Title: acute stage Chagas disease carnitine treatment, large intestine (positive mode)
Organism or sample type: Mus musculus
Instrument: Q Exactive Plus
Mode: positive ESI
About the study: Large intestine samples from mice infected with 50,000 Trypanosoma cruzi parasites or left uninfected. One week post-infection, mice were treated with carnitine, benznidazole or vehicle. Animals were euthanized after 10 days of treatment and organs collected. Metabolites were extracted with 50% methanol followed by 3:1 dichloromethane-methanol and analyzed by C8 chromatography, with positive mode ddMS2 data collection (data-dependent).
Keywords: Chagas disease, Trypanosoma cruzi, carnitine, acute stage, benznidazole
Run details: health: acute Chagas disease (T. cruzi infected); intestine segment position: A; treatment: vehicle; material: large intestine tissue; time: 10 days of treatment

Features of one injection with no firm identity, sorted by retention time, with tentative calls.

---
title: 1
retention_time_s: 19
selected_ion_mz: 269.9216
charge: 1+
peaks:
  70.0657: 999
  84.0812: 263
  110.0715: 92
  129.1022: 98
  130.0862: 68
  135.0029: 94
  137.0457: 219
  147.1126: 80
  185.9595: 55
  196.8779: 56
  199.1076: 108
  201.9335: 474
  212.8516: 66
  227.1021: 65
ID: No confident formula. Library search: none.

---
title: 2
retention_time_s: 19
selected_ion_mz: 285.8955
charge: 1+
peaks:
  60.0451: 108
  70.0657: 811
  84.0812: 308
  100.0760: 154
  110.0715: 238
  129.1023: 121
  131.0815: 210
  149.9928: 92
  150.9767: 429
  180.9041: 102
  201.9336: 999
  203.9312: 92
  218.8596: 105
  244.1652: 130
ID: Small ions: 84.0812 C5H10N+, 70.0657 C4H8N+, 60.0451 C2H6NO+. No confident formula. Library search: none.

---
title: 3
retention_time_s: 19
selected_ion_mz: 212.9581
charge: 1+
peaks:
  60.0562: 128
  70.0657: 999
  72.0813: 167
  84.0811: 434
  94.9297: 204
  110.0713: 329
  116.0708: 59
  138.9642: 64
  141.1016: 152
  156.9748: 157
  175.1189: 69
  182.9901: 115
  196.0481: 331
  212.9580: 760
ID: No confident formula. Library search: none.
